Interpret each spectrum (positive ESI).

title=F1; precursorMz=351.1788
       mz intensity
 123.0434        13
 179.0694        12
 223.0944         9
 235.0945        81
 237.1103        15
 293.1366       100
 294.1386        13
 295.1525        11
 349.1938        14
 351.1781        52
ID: Ion C17H28NaO6+, likely [M+Na]+ of C17H28O6; structure open. Estimated probability 0.84. tR 11.3 min.
Peak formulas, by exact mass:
  351.1781: C17H28NaO6+ precursor
  293.1366: C14H22NaO5+ loss of C3H6O
  235.0945: C11H16NaO4+
  223.0944: C10H16NaO4+

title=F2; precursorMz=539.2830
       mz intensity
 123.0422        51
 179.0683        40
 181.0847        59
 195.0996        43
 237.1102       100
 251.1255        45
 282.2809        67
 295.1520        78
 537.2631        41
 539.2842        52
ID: Tentative composition C26H44NaO10+. This spectrum alone may not be enough to confirm it. Estimated probability 0.71. tR 11.6 min.
Peak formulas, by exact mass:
  539.2842: C26H44NaO10+ precursor
  295.1520: C14H24NaO5+
  251.1255: C12H20NaO4+
  195.0996: C9H16NaO3+
  181.0847: C8H14NaO3+
  179.0683: C8H12NaO3+

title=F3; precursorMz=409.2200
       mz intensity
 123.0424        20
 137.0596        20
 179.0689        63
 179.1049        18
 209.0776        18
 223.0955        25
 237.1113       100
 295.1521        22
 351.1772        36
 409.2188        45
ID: [M+H]+ of C23H28N4O3; a weak lead is CN(c1ccc(C=CCC(NC(=O)C2CCCCC2)C(=O)O)cc1)c1ncccn1 or something close to it. A better scan would help confirm this. Estimated probability 0.67. tR 11.4 min.
Ranked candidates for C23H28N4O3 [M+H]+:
  CN(c1ccc(C=CCC(NC(=O)C2CCCCC2)C(=O)O)cc1)c1ncccn1 (0.27)
  other (0.73)
Peak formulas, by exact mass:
  137.0596: C8H9O2+

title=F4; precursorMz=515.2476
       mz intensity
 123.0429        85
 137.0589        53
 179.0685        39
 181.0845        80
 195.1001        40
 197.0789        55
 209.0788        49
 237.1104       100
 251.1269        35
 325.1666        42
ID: Tentative composition C23H40NaO11+. A better scan would help confirm this. Estimated probability 0.74. tR 11.5 min.
Peak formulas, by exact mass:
  325.1666: C17H25O6+
  209.0788: C9H14NaO4+
  197.0789: C8H14NaO4+
  195.1001: C9H16NaO3+
  181.0845: C8H14NaO3+
  179.0685: C8H12NaO3+

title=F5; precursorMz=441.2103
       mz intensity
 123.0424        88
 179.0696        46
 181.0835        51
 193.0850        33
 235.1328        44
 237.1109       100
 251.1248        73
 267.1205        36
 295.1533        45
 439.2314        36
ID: Ion C20H34NaO9+, likely [M+Na]+ of C20H34O9; structure open. Estimated probability 0.84. tR 11.3 min.
Peak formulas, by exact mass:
  295.1533: C14H24NaO5+
  267.1205: C12H20NaO5+
  251.1248: C12H20NaO4+
  181.0835: C8H14NaO3+

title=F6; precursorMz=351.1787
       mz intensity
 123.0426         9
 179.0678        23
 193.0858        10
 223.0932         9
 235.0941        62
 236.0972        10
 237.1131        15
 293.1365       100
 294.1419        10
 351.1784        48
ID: Ion C17H28NaO6+, likely [M+Na]+ of C17H28O6; structure open. Estimated probability 0.84. tR 10.7 min.
Peak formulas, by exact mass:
  351.1784: C17H28NaO6+ precursor
  293.1365: C14H22NaO5+ loss of C3H6O
  235.0941: C11H16NaO4+
  223.0932: C10H16NaO4+
  193.0858: C11H13O3+
  179.0678: C8H12NaO3+

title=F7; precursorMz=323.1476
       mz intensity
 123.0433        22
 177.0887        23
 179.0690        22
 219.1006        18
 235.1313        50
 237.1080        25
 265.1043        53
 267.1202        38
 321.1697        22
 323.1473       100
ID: Ion C15H24NaO6+, likely [M+Na]+ of C15H24O6; structure open. A better scan would help confirm this. Estimated probability 0.76. tR 11.0 min.
Peak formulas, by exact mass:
  323.1473: C15H24NaO6+ precursor
  267.1202: C12H20NaO5+ loss of C3H4O
  265.1043: C12H18NaO5+ loss of C3H6O
  235.1313: C12H20NaO3+ loss of C3H4O3
  179.0690: C8H12NaO3+
  177.0887: C9H14NaO2+

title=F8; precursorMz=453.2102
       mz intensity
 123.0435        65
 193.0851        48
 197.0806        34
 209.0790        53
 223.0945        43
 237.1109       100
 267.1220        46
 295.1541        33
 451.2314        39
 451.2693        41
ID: Ion C21H34NaO9+, likely [M+Na]+ of C21H34O9; structure open. Estimated probability 0.74. tR 11.8 min.
Peak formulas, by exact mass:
  223.0945: C10H16NaO4+
  209.0790: C9H14NaO4+

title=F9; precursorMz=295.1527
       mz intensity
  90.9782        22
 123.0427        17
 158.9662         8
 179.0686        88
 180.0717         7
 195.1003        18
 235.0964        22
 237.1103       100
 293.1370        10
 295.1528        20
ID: Tentative composition C14H24NaO5+. Estimated probability 0.80. tR 11.7 min.
Ranked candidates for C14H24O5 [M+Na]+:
  1,2-bis[(4S)-2,2-dimethyl-1,3-dioxolan-4-yl]but-3-en-2-ol, C=CC(O)(CC1COC(C)(C)O1)C1COC(C)(C)O1 (0.16)
  other (0.84)
Peak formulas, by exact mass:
  295.1528: C14H24NaO5+ precursor
  235.0964: C11H16NaO4+ loss of C3H8O
  195.1003: C9H16NaO3+
  179.0686: C8H12NaO3+
  90.9782: C3NaO2+

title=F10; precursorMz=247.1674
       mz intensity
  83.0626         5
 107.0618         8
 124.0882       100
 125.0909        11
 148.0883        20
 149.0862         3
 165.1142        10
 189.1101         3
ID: Tentative composition C12H19N6+. Estimated probability 0.74. tR 10.7 min.
Peak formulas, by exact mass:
  165.1142: C8H13N4+ loss of C4H6N2
  148.0883: C8H10N3+ loss of C4H9N3
  124.0882: C6H10N3+
  107.0618: C6H7N2+

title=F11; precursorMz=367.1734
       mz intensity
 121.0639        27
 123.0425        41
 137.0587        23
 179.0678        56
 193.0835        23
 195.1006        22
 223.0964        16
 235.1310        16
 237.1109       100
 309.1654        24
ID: Ion C17H28NaO7+, likely [M+Na]+ of C17H28O7; structure open. A better scan would help confirm this. Estimated probability 0.74. tR 11.3 min.
Peak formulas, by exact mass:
  235.1310: C12H20NaO3+
  193.0835: C9H14NaO3+
  179.0678: C8H12NaO3+
  137.0587: C6H10NaO2+

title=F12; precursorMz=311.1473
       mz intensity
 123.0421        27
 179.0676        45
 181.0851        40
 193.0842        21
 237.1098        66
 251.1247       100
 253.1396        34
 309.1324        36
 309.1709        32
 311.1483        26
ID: Tentative composition C14H24NaO6+. This spectrum alone may not be enough to confirm it. Estimated probability 0.68. tR 11.8 min.
Peak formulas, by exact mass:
  311.1483: C14H24NaO6+ precursor
  251.1247: C12H20NaO4+ loss of C2H4O2
  193.0842: C9H14NaO3+
  179.0676: C8H12NaO3+

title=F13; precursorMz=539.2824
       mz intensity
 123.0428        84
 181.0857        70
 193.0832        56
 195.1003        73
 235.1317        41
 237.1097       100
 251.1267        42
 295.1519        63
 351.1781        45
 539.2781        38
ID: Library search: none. Candidate ion formulas, none certain: C26H44NaO10+ (96% of fragment height). tR 11.1 min.

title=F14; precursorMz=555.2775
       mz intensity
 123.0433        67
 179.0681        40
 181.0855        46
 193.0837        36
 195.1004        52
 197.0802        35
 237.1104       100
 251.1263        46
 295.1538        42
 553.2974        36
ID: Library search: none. Candidate ion formulas, none certain: C26H44NaO11+ (87% of fragment height). tR 11.3 min.

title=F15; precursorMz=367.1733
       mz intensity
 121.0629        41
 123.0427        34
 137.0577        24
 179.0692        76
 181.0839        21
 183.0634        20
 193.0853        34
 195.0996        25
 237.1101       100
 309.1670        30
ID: Ion C17H28NaO7+, likely [M+Na]+ of C17H28O7; structure open. A better scan would help confirm this. Estimated probability 0.79. tR 10.9 min.
Peak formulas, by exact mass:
  309.1670: C15H26NaO5+ loss of C2H2O2
  195.0996: C9H16NaO3+
  183.0634: C7H12NaO4+
  181.0839: C8H14NaO3+
  179.0692: C8H12NaO3+
  137.0577: C6H10NaO2+
  121.0629: C6H10NaO+

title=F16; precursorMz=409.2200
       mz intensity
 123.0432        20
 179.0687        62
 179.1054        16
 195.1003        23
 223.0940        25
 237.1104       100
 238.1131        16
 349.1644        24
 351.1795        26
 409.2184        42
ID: Tentative composition C20H34NaO7+. This spectrum alone may not be enough to confirm it. Estimated probability 0.73. tR 10.9 min.
Peak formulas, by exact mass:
  409.2184: C20H34NaO7+ precursor
  349.1644: C17H26NaO6+ loss of C3H8O
  223.0940: C10H16NaO4+
  195.1003: C9H16NaO3+
  179.1054: C9H16NaO2+
  179.0687: C8H12NaO3+

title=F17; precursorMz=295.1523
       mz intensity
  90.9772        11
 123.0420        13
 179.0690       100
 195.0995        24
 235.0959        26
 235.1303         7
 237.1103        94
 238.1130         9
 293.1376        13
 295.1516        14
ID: Tentative composition C14H24NaO5+. Estimated probability 0.80. tR 10.6 min.
Ranked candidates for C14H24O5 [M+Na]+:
  1,2-bis[(4S)-2,2-dimethyl-1,3-dioxolan-4-yl]but-3-en-2-ol, C=CC(O)(CC1COC(C)(C)O1)C1COC(C)(C)O1 (0.16)
  other (0.84)
Peak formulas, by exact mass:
  295.1516: C14H24NaO5+ precursor
  235.1303: C12H20NaO3+ loss of C2H4O2
  235.0959: C11H16NaO4+ loss of C3H8O
  195.0995: C9H16NaO3+
  179.0690: C8H12NaO3+

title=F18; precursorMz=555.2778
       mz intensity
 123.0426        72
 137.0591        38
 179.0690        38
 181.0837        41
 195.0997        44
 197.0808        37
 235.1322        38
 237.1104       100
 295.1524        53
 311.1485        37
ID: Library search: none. Candidate ion formulas, none certain: C26H44NaO11+ (91% of fragment height). tR 11.7 min.

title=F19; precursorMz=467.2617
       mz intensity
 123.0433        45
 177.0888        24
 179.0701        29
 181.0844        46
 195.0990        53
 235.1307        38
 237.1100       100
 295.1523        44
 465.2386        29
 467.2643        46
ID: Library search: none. No confident formula. tR 11.0 min.

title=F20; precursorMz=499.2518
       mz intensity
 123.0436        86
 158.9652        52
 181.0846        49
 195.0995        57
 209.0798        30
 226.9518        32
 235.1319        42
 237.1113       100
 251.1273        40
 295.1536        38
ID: Tentative composition C23H40NaO10+. Estimated probability 0.75. tR 10.9 min.
Peak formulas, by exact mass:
  195.0995: C9H16NaO3+
  181.0846: C8H14NaO3+

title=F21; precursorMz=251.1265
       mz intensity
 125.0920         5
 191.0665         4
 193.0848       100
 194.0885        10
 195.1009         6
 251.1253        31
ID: Ion C12H20NaO4+, likely [M+Na]+ of C12H20O4; structure open. Estimated probability 0.73. tR 11.7 min.
Peak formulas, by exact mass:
  251.1253: C12H20NaO4+ precursor
  193.0848: C9H14NaO3+ loss of C3H6O

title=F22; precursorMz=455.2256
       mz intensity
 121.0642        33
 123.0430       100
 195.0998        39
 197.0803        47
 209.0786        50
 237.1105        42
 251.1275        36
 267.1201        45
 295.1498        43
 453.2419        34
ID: Ion C21H36NaO9+, likely [M+Na]+ of C21H36O9; structure open. A better scan would help confirm this. Estimated probability 0.76. tR 11.7 min.
Peak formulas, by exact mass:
  267.1201: C12H20NaO5+
  209.0786: C9H14NaO4+
  195.0998: C9H16NaO3+
  121.0642: C8H9O+

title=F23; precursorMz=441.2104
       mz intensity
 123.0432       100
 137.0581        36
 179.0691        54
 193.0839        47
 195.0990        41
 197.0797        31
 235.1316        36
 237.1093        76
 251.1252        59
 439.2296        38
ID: Ion C20H34NaO9+, likely [M+Na]+ of C20H34O9; structure open. A better scan would help confirm this. Estimated probability 0.80. tR 10.7 min.
Peak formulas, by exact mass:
  251.1252: C12H20NaO4+
  235.1316: C12H20NaO3+
  197.0797: C8H14NaO4+
  195.0990: C9H16NaO3+
  193.0839: C9H14NaO3+
  179.0691: C8H12NaO3+
  137.0581: C6H10NaO2+

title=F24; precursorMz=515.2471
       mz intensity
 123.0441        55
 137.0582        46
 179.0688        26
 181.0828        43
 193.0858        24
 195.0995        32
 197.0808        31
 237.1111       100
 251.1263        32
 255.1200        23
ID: Tentative composition C23H40NaO11+. A better scan would help confirm this. Estimated probability 0.63. tR 11.0 min.
Peak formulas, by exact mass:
  255.1200: C11H20NaO5+
  251.1263: C12H20NaO4+
  197.0808: C10H13O4+
  195.0995: C9H16NaO3+
  181.0828: C8H14NaO3+
  179.0688: C8H12NaO3+
  137.0582: C6H10NaO2+

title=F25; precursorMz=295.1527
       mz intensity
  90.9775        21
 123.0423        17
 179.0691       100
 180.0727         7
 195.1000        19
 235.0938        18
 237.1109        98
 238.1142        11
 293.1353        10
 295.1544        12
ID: Tentative composition C14H24NaO5+. Estimated probability 0.80. tR 11.1 min.
Ranked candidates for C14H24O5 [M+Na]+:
  1,2-bis[(4S)-2,2-dimethyl-1,3-dioxolan-4-yl]but-3-en-2-ol, C=CC(O)(CC1COC(C)(C)O1)C1COC(C)(C)O1 (0.16)
  other (0.84)
Peak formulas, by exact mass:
  295.1544: C14H24NaO5+ precursor
  235.0938: C11H16NaO4+ loss of C3H8O
  195.1000: C9H16NaO3+
  179.0691: C8H12NaO3+

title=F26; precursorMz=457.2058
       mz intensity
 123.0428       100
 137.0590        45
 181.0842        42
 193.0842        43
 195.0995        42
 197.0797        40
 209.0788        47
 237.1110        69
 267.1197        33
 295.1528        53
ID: Ion C20H34NaO10+, likely [M+Na]+ of C20H34O10; structure open. A better scan would help confirm this. Estimated probability 0.80. tR 11.6 min.
Peak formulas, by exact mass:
  295.1528: C14H24NaO5+
  267.1197: C12H20NaO5+
  209.0788: C9H14NaO4+
  197.0797: C8H14NaO4+
  195.0995: C9H16NaO3+
  193.0842: C9H14NaO3+
  181.0842: C8H14NaO3+

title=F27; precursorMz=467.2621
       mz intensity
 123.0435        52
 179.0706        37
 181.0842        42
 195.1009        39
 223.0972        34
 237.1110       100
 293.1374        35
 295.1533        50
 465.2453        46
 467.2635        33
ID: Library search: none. No confident formula. tR 11.5 min.

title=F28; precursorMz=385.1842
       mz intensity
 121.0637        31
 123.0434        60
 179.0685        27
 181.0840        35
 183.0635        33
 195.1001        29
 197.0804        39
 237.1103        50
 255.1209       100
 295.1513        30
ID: Tentative composition C17H30NaO8+. Estimated probability 0.60. tR 11.4 min.
Peak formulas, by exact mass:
  295.1513: C14H24NaO5+ loss of C3H6O3
  255.1209: C11H20NaO5+
  195.1001: C9H16NaO3+
  183.0635: C7H12NaO4+
  181.0840: C8H14NaO3+
  179.0685: C8H12NaO3+
  121.0637: C6H10NaO+

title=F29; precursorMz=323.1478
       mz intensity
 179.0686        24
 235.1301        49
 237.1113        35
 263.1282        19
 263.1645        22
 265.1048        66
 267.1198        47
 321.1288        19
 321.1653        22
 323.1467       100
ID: Ion C15H24NaO6+, likely [M+Na]+ of C15H24O6; structure open. A better scan would help confirm this. Estimated probability 0.80. tR 10.4 min.
Peak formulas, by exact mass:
  323.1467: C15H24NaO6+ precursor
  267.1198: C12H20NaO5+ loss of C3H4O
  265.1048: C12H18NaO5+ loss of C3H6O
  235.1301: C12H20NaO3+ loss of C3H4O3
  179.0686: C8H12NaO3+

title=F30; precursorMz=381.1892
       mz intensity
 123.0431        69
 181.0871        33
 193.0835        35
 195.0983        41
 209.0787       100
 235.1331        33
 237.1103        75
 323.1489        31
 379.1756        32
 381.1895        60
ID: Ion C18H30NaO7+, likely [M+Na]+ of C18H30O7; structure open. A better scan would help confirm this. Estimated probability 0.89. tR 11.1 min.
Peak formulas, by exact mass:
  381.1895: C18H30NaO7+ precursor
  209.0787: C9H14NaO4+
  195.0983: C9H16NaO3+
  193.0835: C9H14NaO3+
  181.0871: C10H13O3+

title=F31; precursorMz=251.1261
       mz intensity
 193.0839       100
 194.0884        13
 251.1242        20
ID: Ion C12H20NaO4+, likely [M+Na]+ of C12H20O4; structure open. Estimated probability 0.73. tR 10.7 min.
Peak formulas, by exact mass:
  251.1242: C12H20NaO4+ precursor
  193.0839: C9H14NaO3+ loss of C3H6O

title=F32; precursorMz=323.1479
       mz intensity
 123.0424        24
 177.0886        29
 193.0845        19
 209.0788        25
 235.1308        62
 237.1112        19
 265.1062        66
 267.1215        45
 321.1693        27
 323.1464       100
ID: Ion C15H24NaO6+, likely [M+Na]+ of C15H24O6; structure open. A better scan would help confirm this. Estimated probability 0.74. tR 11.5 min.
Peak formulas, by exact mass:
  323.1464: C15H24NaO6+ precursor
  235.1308: C12H20NaO3+ loss of C3H4O3
  209.0788: C9H14NaO4+
  193.0845: C9H14NaO3+
  177.0886: C9H14NaO2+

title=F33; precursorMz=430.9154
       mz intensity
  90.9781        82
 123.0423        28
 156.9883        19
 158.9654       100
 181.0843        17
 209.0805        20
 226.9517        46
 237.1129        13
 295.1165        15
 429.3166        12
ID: Probably not a sample metabolite as such: salt cluster ion, C6H6O12Na7+. A better scan would help confirm this. Estimated probability 0.77. tR 11.6 min.

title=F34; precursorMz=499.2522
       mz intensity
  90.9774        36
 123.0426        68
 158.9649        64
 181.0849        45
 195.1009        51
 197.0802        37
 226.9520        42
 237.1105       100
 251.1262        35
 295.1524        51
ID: Tentative composition C23H40NaO10+. Estimated probability 0.75. tR 11.4 min.
Peak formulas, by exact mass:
  295.1524: C14H24NaO5+
  251.1262: C12H20NaO4+
  181.0849: C8H14NaO3+

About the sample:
Organism or sample type: Ceratotherium simum simum
MS platform: maXis
Study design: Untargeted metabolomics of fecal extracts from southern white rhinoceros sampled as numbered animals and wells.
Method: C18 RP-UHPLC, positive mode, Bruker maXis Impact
Extract: methanol
Material: feces
Title: SD Zoo - TheWilds - Maxis
MassIVE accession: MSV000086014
